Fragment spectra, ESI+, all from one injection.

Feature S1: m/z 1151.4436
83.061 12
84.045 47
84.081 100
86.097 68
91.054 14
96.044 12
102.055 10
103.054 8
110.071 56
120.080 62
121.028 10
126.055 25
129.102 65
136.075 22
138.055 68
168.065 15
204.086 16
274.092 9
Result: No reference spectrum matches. No confident formula. By mass alone: 138.055 C7H8NO2+, 136.075 C8H10NO+, 129.102 C6H13N2O+, 126.055 C6H8NO2+, 120.080 C8H10N+, 110.071 C5H8N3+, 103.054 C8H7+, 102.055 C4H8NO2+, 96.044 C5H6NO+, 91.054 C7H7+, 86.097 C5H12N+, 84.081 C5H10N+, 84.045 C4H6NO+, 83.061 C4H7N2+. Commonly read as 136.075 (tyrosine immonium), 120.080 (phenylalanine immonium), 110.071 (histidine immonium), though other structures fit. RT = 179 s

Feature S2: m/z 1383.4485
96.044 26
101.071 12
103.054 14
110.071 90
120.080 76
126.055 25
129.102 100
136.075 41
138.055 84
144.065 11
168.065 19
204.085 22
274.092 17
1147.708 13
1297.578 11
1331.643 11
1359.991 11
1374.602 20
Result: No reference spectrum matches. No confident formula. By mass alone: 168.065 C8H10NO3+, 144.065 C6H10NO3+, 138.055 C7H8NO2+, 136.075 C8H10NO+, 129.102 C6H13N2O+, 126.055 C6H8NO2+, 120.080 C8H10N+, 110.071 C5H8N3+, 103.054 C8H7+, 101.071 C4H9N2O+, 96.044 C5H6NO+. Commonly read as 136.075 (tyrosine immonium), 120.080 (phenylalanine immonium), 110.071 (histidine immonium), though other structures fit. RT = 180 s

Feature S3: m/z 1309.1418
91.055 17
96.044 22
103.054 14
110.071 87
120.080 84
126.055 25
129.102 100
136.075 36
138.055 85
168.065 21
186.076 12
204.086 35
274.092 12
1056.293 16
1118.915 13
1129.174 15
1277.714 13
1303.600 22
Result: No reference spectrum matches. No confident formula. By mass alone: 138.055 C7H8NO2+, 136.075 C8H10NO+, 129.102 C6H13N2O+, 126.055 C6H8NO2+, 120.080 C8H10N+, 110.071 C5H8N3+, 103.054 C8H7+, 96.044 C5H6NO+, 91.055 C7H7+. Commonly read as 136.075 (tyrosine immonium), 120.080 (phenylalanine immonium), 110.071 (histidine immonium), though other structures fit. RT = 180 s

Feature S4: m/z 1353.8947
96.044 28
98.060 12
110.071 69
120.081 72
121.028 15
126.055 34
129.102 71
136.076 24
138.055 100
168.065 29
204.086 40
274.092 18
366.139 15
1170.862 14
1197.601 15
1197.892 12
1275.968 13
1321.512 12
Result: Ion formula probably C69H129N2O23+. Confidence 0.59. RT = 180 s.
Peak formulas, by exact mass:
- 366.139 C14H24NO10+
- 274.092 C11H16NO7+
- 204.086 C8H14NO5+
- 168.065 C8H10NO3+
- 138.055 C7H8NO2+
- 136.076 C8H10NO+
- 129.102 C6H13N2O+
- 126.055 C6H8NO2+
- 121.028 C7H5O2+
- 120.081 C8H10N+
- 98.060 C5H8NO+
- 96.044 C5H6NO+

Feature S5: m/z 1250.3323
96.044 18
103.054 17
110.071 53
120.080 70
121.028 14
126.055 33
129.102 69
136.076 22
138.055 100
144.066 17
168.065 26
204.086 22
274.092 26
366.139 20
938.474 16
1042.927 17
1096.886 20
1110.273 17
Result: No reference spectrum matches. No confident formula. By mass alone: 168.065 C8H10NO3+, 144.066 C6H10NO3+, 138.055 C7H8NO2+, 136.076 C8H10NO+, 129.102 C6H13N2O+, 126.055 C6H8NO2+, 120.080 C8H10N+, 110.071 C5H8N3+, 103.054 C8H7+, 96.044 C5H6NO+. Commonly read as 136.076 (tyrosine immonium), 120.080 (phenylalanine immonium), 110.071 (histidine immonium), though other structures fit. RT = 180 s

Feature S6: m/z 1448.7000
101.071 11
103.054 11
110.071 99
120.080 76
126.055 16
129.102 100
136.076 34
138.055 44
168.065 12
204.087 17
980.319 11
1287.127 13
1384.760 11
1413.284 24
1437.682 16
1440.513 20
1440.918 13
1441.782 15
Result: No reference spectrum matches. No confident formula. By mass alone: 168.065 C8H10NO3+, 138.055 C7H8NO2+, 136.076 C8H10NO+, 129.102 C6H13N2O+, 126.055 C6H8NO2+, 120.080 C8H10N+, 110.071 C5H8N3+, 103.054 C8H7+, 101.071 C4H9N2O+. Commonly read as 136.076 (tyrosine immonium), 120.080 (phenylalanine immonium), 110.071 (histidine immonium), though other structures fit. RT = 181 s

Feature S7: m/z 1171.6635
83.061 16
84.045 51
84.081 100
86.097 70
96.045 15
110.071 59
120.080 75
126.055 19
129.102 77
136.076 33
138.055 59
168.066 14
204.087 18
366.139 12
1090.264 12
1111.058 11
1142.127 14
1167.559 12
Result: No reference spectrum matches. No confident formula. By mass alone: 168.066 C8H10NO3+, 138.055 C7H8NO2+, 136.076 C8H10NO+, 129.102 C6H13N2O+, 126.055 C6H8NO2+, 120.080 C8H10N+, 110.071 C5H8N3+, 96.045 C5H6NO+, 86.097 C5H12N+, 84.081 C5H10N+, 84.045 C4H6NO+, 83.061 C4H7N2+. Commonly read as 136.076 (tyrosine immonium), 120.080 (phenylalanine immonium), 110.071 (histidine immonium), though other structures fit. RT = 181 s

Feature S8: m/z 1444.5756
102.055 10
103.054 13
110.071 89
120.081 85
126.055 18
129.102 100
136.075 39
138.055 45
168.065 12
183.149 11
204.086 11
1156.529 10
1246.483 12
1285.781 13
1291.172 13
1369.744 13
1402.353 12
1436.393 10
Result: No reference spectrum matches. No confident formula. By mass alone: 168.065 C8H10NO3+, 138.055 C7H8NO2+, 136.075 C8H10NO+, 129.102 C6H13N2O+, 126.055 C6H8NO2+, 120.081 C8H10N+, 110.071 C5H8N3+, 103.054 C8H7+, 102.055 C4H8NO2+. Commonly read as 136.075 (tyrosine immonium), 120.081 (phenylalanine immonium), 110.071 (histidine immonium), though other structures fit. RT = 181 s

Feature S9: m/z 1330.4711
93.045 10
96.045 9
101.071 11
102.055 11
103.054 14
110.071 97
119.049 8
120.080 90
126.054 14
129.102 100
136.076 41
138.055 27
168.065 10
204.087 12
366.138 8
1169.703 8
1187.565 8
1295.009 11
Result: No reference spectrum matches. No confident formula. By mass alone: 138.055 C7H8NO2+, 136.076 C8H10NO+, 129.102 C6H13N2O+, 126.054 C6H8NO2+, 120.080 C8H10N+, 110.071 C5H8N3+, 103.054 C8H7+, 102.055 C4H8NO2+, 101.071 C4H9N2O+, 96.045 C5H6NO+, 93.045 C5H5N2+. Commonly read as 136.076 (tyrosine immonium), 120.080 (phenylalanine immonium), 110.071 (histidine immonium), though other structures fit. RT = 181 s

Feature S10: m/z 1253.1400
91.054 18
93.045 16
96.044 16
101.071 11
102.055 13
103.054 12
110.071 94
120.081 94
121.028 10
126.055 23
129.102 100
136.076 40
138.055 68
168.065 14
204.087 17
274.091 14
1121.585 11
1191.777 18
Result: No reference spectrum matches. No confident formula. By mass alone: 168.065 C8H10NO3+, 138.055 C7H8NO2+, 136.076 C8H10NO+, 129.102 C6H13N2O+, 126.055 C6H8NO2+, 120.081 C8H10N+, 110.071 C5H8N3+, 103.054 C8H7+, 102.055 C4H8NO2+, 101.071 C4H9N2O+, 96.044 C5H6NO+, 93.045 C5H5N2+, 91.054 C7H7+. Commonly read as 136.076 (tyrosine immonium), 120.081 (phenylalanine immonium), 110.071 (histidine immonium), though other structures fit. RT = 182 s

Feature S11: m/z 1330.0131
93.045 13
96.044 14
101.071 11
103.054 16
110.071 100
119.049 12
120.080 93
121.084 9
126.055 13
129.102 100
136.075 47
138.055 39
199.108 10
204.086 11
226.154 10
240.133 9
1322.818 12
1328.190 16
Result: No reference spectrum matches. No confident formula. By mass alone: 138.055 C7H8NO2+, 136.075 C8H10NO+, 129.102 C6H13N2O+, 126.055 C6H8NO2+, 120.080 C8H10N+, 110.071 C5H8N3+, 103.054 C8H7+, 101.071 C4H9N2O+, 96.044 C5H6NO+, 93.045 C5H5N2+. Commonly read as 136.075 (tyrosine immonium), 120.080 (phenylalanine immonium), 110.071 (histidine immonium), though other structures fit. RT = 182 s

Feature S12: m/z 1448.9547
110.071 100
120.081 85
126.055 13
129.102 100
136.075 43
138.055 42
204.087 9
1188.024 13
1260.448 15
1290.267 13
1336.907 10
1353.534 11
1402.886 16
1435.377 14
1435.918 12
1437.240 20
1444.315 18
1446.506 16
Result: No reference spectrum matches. No confident formula. By mass alone: 138.055 C7H8NO2+, 136.075 C8H10NO+, 129.102 C6H13N2O+, 126.055 C6H8NO2+, 120.081 C8H10N+, 110.071 C5H8N3+. Commonly read as 136.075 (tyrosine immonium), 120.081 (phenylalanine immonium), 110.071 (histidine immonium), though other structures fit. RT = 183 s

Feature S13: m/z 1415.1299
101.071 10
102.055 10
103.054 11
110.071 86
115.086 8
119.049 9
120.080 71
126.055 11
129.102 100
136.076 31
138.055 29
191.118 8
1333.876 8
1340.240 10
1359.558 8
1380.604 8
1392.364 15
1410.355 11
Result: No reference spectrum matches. No confident formula. By mass alone: 138.055 C7H8NO2+, 136.076 C8H10NO+, 129.102 C6H13N2O+, 126.055 C6H8NO2+, 120.080 C8H10N+, 115.086 C5H11N2O+, 110.071 C5H8N3+, 103.054 C8H7+, 102.055 C4H8NO2+, 101.071 C4H9N2O+. Commonly read as 136.076 (tyrosine immonium), 120.080 (phenylalanine immonium), 110.071 (histidine immonium), though other structures fit. RT = 184 s

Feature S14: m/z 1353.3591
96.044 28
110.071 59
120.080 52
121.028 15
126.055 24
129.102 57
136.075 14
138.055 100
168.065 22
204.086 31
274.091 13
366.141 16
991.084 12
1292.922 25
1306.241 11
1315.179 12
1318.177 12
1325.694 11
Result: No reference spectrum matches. No confident formula. By mass alone: 168.065 C8H10NO3+, 138.055 C7H8NO2+, 136.075 C8H10NO+, 129.102 C6H13N2O+, 126.055 C6H8NO2+, 120.080 C8H10N+, 110.071 C5H8N3+, 96.044 C5H6NO+. Commonly read as 120.080 (phenylalanine immonium), 110.071 (histidine immonium), though other structures fit. RT = 185 s

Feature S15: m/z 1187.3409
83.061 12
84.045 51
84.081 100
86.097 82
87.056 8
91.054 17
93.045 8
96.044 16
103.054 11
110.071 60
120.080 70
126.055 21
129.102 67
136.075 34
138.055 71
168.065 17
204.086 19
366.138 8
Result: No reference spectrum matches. No confident formula. By mass alone: 168.065 C8H10NO3+, 138.055 C7H8NO2+, 136.075 C8H10NO+, 129.102 C6H13N2O+, 126.055 C6H8NO2+, 120.080 C8H10N+, 110.071 C5H8N3+, 103.054 C8H7+, 96.044 C5H6NO+, 93.045 C5H5N2+, 91.054 C7H7+, 87.056 C3H7N2O+, 86.097 C5H12N+, 84.081 C5H10N+, 84.045 C4H6NO+, 83.061 C4H7N2+. Commonly read as 136.075 (tyrosine immonium), 120.080 (phenylalanine immonium), 110.071 (histidine immonium), though other structures fit. RT = 185 s

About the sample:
Study design: Extracts of sunitinib-resistant clear cell renal cell carcinoma cells (Caki-1-SR) were treated with single drugs or an optimized four-drug combination, and compared with untreated control cells. Lipid and drug metabolites were profiled by LC-HRMS/MS in positive mode to understand the mechanism of the combination.
This injection: run type: medium control; material: cancer cell extract; method: positive mode LC-MS, Q Exactive
Project: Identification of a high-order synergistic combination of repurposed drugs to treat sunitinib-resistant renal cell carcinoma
